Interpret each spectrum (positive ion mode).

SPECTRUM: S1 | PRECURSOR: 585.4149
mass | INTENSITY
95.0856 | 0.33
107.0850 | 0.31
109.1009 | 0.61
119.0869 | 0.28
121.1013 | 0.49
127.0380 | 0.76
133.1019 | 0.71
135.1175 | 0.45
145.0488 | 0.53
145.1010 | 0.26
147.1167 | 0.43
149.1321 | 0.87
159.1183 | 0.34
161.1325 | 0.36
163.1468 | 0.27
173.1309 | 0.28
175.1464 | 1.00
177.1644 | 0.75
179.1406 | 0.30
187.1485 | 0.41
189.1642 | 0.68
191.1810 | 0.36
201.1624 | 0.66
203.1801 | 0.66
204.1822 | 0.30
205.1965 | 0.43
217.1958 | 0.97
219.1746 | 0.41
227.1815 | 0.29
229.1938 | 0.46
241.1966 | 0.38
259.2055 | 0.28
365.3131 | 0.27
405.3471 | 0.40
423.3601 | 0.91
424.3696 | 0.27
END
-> Tentative composition C36H57O6+. Another ion of the same compound would help confirm this. Estimated probability 0.75. It comes off at 5.2 min.
Peak assignments: 95.0856 = C7H11+ | 107.0850 = C8H11+ | 109.1009 = C8H13+ | 121.1013 = C9H13+ | 127.0380 = C6H7O3+ | 133.1019 = C10H13+ | 135.1175 = C10H15+ | 145.0488 = C6H9O4+ | 145.1010 = C11H13+ | 147.1167 = C11H15+ | 149.1321 = C11H17+ | 161.1325 = C12H17+ | 177.1644 = C13H21+ | 187.1485 = C14H19+ | 189.1642 = C14H21+ | 219.1746 = C15H23O+ | 229.1938 = C17H25+ | 259.2055 = C18H27O+ | 423.3601 = C30H47O+ (C6H10O5 lost) | 424.3696 = C30H48O+•

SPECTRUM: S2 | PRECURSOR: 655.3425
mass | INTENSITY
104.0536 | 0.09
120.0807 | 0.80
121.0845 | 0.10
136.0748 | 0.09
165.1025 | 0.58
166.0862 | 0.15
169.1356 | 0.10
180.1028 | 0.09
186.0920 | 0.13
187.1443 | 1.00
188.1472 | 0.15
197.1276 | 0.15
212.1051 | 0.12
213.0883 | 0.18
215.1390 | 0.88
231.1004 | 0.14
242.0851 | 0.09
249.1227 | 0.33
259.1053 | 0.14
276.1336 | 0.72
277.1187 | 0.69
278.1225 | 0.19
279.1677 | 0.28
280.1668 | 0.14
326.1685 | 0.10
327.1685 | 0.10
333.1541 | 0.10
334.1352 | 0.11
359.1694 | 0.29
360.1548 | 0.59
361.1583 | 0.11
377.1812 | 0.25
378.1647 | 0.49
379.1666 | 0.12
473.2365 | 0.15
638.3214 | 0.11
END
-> Small ions: 165.1025 C9H13N2O+, 120.0807 C8H10N+. Possible markers: 120.0807 (phenylalanine immonium). It comes off at 2.1 min.

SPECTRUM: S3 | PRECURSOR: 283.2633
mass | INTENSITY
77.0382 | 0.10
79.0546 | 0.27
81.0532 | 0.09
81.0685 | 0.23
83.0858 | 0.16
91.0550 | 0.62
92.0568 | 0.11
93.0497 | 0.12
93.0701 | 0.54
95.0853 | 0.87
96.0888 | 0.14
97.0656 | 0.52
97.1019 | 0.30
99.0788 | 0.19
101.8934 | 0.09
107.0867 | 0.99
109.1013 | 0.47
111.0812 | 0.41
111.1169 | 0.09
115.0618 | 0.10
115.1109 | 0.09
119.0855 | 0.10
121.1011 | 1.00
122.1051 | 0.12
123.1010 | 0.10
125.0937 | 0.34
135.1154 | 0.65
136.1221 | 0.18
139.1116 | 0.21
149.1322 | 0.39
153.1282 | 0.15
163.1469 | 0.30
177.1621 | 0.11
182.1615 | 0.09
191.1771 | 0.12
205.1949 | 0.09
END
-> Tentative composition C18H35O2+. Another ion of the same compound would help confirm this. Estimated probability 0.60. It comes off at 4.5 min.
Peak assignments: 77.0382 = C6H5+ | 79.0546 = C6H7+ | 83.0858 = C6H11+ | 91.0550 = C7H7+ (C11H28O2 lost) | 93.0701 = C7H9+ (C11H26O2 lost) | 95.0853 = C7H11+ (C11H24O2 lost) | 97.0656 = C6H9O+ (C12H26O lost) | 97.1019 = C7H13+ (C11H22O2 lost) | 109.1013 = C8H13+ (C10H22O2 lost) | 111.0812 = C7H11O+ (C11H24O lost) | 111.1169 = C8H15+ (C10H20O2 lost) | 115.1109 = C7H15O+ (C11H20O lost) | 119.0855 = C9H11+ (C9H24O2 lost) | 121.1011 = C9H13+ (C9H22O2 lost) | 139.1116 = C9H15O+ (C9H20O lost) | 149.1322 = C11H17+ (C7H18O2 lost) | 205.1949 = C15H25+ (C3H10O2 lost)

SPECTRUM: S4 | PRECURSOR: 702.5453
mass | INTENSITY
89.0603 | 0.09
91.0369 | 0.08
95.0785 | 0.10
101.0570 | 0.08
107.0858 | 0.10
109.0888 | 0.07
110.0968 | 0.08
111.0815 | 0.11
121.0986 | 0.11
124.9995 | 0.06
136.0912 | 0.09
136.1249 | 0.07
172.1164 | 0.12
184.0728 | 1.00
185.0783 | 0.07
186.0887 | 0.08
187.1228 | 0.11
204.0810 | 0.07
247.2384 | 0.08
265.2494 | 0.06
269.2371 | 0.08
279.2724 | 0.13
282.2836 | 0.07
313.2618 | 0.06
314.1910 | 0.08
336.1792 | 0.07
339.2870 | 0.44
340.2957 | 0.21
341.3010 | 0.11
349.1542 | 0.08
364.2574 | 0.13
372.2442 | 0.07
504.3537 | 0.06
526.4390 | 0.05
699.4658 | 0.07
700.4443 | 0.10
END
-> Tentative composition C39H77NO7P+. Class: Glycerophospholipids. A better scan would help confirm this. Estimated probability 0.73. It comes off at 6.6 min.
Peak assignments: 107.0858 = C8H11+ | 110.0968 = C7H12N+ | 124.9995 = C2H6O4P+ | 184.0728 = C5H15NO4P+ | 186.0887 = C5H17NO4P+ | 204.0810 = C15H10N+ | 526.4390 = C31H61NO3P+ (C8H16O4 lost)

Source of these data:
Source: Mus musculus
Acquired on: impact
Study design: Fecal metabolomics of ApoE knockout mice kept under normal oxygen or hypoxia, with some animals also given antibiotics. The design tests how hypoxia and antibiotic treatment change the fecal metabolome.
Genotype: ApoE knockout
Material: feces
Study: ApoE-Knockout Mice Hypoxia Antibiotics
MassIVE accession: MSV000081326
